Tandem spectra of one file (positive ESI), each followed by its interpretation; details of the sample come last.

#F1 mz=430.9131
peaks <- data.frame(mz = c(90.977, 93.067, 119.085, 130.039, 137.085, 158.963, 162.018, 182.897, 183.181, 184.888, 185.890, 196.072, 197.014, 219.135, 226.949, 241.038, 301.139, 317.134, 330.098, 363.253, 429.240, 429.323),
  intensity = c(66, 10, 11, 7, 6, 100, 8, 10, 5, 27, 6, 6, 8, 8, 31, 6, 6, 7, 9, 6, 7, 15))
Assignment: Likely inorganic or metal-containing ion. It comes off at 6.8 min.

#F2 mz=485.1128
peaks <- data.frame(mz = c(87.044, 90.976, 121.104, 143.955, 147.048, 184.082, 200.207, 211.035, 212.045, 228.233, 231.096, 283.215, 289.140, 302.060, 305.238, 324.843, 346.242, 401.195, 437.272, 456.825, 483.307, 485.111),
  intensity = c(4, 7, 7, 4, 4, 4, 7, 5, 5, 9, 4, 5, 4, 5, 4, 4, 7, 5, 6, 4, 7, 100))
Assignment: Ion formula probably C23H21F3N2NaO3S+. This ion alone may not settle the call. It comes off at 6.8 min.

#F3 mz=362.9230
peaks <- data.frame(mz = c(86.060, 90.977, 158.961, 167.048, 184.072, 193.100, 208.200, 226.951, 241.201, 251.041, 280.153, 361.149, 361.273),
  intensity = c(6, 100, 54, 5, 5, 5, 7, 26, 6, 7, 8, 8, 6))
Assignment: Likely inorganic or metal-containing ion. It comes off at 6.8 min.

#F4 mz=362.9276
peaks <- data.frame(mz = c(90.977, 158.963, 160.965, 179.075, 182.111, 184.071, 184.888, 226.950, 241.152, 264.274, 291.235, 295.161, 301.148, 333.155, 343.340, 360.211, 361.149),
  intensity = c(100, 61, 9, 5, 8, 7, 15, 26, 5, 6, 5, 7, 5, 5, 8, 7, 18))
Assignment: Likely salt cluster ion: C2H9O10SNa6+. It comes off at 6.8 min.

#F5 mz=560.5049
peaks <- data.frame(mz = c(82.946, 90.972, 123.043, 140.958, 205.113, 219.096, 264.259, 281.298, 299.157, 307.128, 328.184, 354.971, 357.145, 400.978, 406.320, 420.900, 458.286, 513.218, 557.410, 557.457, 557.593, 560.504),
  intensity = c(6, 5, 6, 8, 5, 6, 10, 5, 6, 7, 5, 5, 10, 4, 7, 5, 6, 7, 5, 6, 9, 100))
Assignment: Ion formula probably C34H67NNaO3+. This ion alone may not settle the call. It comes off at 6.9 min.

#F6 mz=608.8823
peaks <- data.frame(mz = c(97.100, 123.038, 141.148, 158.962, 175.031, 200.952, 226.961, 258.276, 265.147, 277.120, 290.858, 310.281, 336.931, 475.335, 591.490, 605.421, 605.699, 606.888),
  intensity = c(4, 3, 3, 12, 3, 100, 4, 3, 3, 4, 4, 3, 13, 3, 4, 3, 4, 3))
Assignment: Likely inorganic or metal-containing ion. This scan alone may not settle the call. It comes off at 6.9 min.

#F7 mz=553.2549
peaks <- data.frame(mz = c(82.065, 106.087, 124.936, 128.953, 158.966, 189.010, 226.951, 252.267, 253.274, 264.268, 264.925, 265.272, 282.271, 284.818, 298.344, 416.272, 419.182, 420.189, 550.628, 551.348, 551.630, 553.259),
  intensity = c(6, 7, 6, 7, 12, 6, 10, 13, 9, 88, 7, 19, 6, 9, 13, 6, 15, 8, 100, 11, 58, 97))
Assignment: Small ions: 106.087 C4H12NO2+, 82.065 C5H8N+. It comes off at 6.9 min.

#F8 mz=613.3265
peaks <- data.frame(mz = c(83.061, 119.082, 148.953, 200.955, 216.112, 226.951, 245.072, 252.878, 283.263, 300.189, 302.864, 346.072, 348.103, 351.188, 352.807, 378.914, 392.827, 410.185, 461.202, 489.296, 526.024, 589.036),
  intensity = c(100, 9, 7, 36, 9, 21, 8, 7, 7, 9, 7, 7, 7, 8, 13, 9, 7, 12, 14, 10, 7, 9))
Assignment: Ion formula probably C34H37N12+. This scan alone may not settle the call. It comes off at 6.9 min.
Assigned peaks: 410.185 = C22H20N9+; 83.061 = C4H7N2+

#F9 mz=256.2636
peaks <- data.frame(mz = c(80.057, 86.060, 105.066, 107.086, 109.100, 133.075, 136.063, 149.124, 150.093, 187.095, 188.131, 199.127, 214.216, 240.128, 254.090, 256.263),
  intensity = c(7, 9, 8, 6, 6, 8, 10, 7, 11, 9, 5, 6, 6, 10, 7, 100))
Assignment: Ion formula C16H34NO+; adduct and structure open. This scan alone may not settle the call. It comes off at 6.9 min.

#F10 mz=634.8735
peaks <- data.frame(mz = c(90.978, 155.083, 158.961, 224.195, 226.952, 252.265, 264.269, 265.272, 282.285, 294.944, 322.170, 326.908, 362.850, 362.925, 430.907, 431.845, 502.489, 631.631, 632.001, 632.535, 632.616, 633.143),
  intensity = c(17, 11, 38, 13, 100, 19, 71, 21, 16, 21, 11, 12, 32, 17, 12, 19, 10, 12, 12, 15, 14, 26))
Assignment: Likely inorganic or metal-containing ion. This scan alone may not settle the call. It comes off at 6.9 min.

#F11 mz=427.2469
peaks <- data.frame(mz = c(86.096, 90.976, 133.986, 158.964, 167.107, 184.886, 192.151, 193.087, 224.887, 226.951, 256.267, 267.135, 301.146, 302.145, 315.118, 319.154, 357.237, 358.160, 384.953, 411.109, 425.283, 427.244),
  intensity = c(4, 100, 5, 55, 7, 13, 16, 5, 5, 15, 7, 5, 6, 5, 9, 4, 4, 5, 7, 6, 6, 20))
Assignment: Ion formula probably C24H36NaO5+. This scan alone may not settle the call. Some main peaks are unassigned, so the spectrum may be mixed. It comes off at 6.9 min.

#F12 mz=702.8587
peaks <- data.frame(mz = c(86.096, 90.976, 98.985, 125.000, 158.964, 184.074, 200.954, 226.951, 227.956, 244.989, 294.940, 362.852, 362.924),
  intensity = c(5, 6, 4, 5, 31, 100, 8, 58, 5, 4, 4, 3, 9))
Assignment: Likely salt cluster ion: C7H14O21P2Na9+. This scan alone may not settle the call. It comes off at 7.0 min.

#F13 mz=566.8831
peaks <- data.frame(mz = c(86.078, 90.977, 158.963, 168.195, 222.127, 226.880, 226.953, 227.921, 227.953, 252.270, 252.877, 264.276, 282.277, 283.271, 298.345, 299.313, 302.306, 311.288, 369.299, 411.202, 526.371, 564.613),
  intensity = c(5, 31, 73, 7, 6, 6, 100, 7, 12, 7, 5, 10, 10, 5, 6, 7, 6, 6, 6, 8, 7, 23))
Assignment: Likely inorganic or metal-containing ion. This scan alone may not settle the call. It comes off at 7.0 min.

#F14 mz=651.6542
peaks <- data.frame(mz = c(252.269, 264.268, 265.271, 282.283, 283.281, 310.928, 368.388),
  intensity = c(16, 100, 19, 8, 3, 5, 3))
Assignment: Formula candidates: C45H83N2+ 0.10. It comes off at 7.0 min.

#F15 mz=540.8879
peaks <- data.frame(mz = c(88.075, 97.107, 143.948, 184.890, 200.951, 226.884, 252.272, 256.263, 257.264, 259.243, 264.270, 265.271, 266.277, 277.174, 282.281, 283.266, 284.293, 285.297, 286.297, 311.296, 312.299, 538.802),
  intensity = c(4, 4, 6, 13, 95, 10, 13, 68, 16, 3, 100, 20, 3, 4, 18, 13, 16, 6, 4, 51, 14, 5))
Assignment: Likely inorganic or metal-containing ion. This scan alone may not settle the call. It comes off at 7.0 min.

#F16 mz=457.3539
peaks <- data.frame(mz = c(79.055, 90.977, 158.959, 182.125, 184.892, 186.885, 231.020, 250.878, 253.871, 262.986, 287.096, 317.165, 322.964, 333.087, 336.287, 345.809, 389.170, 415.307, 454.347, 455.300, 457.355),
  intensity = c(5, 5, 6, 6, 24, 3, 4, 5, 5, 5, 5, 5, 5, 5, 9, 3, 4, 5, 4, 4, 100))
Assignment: Precursor loses C3H6 to 415.307. Small ions: 79.055 C6H7+. It comes off at 7.0 min.

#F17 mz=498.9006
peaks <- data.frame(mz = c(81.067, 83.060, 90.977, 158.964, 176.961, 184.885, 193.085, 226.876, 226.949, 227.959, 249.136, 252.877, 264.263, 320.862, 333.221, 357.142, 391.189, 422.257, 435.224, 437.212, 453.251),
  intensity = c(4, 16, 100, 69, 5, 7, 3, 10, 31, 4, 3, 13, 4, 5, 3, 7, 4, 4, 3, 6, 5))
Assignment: Likely salt cluster ion: C7H3O10F6Na6+. It comes off at 7.0 min.

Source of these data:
Acquired on: maXis
Sample metadata: method: polar C18 reverse phase, positive ESI, maXis Q-ToF; run type: medium control; time: 72 h anaerobic incubation; strain: Fusobacterium sp. CM21; extract: methanol; medium: fecal culture medium with bile salts
Title: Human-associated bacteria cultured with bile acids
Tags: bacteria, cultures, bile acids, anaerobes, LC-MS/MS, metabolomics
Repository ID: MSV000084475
